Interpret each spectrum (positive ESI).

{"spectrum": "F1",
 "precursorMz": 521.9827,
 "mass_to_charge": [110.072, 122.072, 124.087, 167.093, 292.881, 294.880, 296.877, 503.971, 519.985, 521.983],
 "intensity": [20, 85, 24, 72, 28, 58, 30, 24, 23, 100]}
Losses from the precursor: H2O to 503.971. By mass alone: 124.087 C6H10N3+. No formula scored well. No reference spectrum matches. Observed at 391 s.

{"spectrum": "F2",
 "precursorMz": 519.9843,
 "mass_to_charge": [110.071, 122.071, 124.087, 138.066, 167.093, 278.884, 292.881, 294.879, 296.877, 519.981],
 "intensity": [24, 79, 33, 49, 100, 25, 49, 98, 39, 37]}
By mass alone: 110.071 C5H8N3+. Often a marker: 110.071 (histidine immonium); isomers are possible. No formula scored well. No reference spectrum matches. Observed at 393 s.

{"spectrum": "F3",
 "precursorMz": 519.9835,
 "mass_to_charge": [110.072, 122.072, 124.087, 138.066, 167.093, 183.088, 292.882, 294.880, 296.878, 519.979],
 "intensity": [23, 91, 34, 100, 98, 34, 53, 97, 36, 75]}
Tentative composition C16H20Br2N5O5+. This ion alone may not settle the call. Observed at 394 s.

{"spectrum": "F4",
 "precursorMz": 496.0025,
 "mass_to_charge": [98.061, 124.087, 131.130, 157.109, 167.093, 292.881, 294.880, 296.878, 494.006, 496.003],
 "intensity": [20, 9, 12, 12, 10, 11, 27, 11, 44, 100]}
By mass alone: 124.087 C6H10N3+. No formula scored well. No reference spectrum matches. Observed at 402 s.

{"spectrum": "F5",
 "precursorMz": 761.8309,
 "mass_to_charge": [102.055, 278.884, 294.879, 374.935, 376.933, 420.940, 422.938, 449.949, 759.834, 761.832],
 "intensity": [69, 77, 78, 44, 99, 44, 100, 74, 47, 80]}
By mass alone: 102.055 C4H8NO2+. No formula scored well. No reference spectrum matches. Observed at 404 s.

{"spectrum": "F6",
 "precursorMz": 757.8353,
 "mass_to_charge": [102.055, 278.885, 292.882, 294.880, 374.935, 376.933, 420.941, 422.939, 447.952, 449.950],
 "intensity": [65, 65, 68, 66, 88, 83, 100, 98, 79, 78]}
By mass alone: 102.055 C4H8NO2+. No formula scored well. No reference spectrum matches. Observed at 404 s.

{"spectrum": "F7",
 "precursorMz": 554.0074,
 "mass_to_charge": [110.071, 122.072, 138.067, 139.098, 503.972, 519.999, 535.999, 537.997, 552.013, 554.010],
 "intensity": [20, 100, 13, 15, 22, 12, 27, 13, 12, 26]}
By mass alone: 139.098 C6H11N4+, 110.071 C5H8N3+. Often a marker: 110.071 (histidine immonium); isomers are possible. No formula scored well. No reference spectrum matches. Observed at 404 s.

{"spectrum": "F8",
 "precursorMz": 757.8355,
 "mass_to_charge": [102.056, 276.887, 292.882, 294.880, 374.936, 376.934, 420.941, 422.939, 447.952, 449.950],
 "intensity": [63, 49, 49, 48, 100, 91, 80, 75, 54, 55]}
No formula scored well. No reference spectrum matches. Observed at 407 s.

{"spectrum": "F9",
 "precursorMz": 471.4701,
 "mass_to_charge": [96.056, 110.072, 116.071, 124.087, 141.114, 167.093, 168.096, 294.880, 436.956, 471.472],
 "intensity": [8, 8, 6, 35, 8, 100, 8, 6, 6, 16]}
By mass alone: 116.071 C5H10NO2+. No formula scored well. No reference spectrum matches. Observed at 408 s.

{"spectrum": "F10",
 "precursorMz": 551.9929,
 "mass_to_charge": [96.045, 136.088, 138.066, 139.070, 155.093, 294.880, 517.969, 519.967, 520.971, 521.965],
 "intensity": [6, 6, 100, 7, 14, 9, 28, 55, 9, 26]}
Losses from the precursor: CH4O to 519.967. No formula scored well. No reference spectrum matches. Observed at 409 s.

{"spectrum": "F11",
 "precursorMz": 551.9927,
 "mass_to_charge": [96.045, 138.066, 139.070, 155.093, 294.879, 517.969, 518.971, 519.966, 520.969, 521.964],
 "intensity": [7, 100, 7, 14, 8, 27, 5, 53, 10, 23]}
Losses from the precursor: CH4O to 519.966. By mass alone: 155.093 C6H11N4O+, 138.066 C6H8N3O+, 96.045 C5H6NO+. No formula scored well. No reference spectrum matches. Observed at 411 s.

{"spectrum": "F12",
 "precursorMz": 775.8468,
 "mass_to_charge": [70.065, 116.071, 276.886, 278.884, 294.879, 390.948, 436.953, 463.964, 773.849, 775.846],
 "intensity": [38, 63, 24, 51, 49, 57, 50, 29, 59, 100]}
By mass alone: 116.071 C5H10NO2+, 70.065 C4H8N+. Often a marker: 70.065 (proline immonium); isomers are possible. No formula scored well. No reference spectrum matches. Observed at 411 s.

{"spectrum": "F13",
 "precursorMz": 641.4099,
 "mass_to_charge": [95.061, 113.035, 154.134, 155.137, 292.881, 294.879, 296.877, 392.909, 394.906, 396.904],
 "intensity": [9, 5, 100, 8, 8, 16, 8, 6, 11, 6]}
By mass alone: 154.134 C8H16N3+, 113.035 C4H5N2O2+, 95.061 C5H7N2+. No formula scored well. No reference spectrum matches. Observed at 411 s.

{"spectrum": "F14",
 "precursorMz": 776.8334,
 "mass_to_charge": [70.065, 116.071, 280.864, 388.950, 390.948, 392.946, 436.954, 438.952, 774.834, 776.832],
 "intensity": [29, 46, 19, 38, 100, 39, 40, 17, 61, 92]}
By mass alone: 116.071 C5H10NO2+, 70.065 C4H8N+. Often a marker: 70.065 (proline immonium); isomers are possible. No formula scored well. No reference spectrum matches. Observed at 412 s.

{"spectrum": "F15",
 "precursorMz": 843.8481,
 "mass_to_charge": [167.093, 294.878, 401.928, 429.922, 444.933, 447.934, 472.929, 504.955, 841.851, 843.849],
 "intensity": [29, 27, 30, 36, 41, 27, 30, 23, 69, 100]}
No formula scored well. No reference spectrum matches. Observed at 413 s.

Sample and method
Sample origin: Suberea (sponge)
Study design: Marine sponges of many genera from several tropical locations were profiled by LC-MS/MS to study bromotyrosine alkaloids and their link to the microbiome. The design is observational, comparing sponge genera, with technical replicate injections per specimen.
Material: frozen sponge tissue
Method: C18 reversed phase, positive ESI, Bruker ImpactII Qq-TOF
Extract: dichloromethane-methanol (1:1)
Setting: Solomon Islands
Dataset: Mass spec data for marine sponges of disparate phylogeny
